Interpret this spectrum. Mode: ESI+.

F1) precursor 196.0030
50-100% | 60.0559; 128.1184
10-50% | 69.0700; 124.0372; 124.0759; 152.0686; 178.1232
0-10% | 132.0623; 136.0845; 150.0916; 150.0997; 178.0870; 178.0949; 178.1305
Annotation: Likely iron adduct ion: FeC4H12O5+. A better scan would help confirm this. Observed at 14.0 min.

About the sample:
Acquired on: Q Exactive HF
Sample metadata: material: river surface water; setting: river, Luxembourg monitoring; extract: solid-phase extraction (HLB disk), acetonitrile/water 10:90; method: LC-HRMS Q Exactive HF, positive mode
Study: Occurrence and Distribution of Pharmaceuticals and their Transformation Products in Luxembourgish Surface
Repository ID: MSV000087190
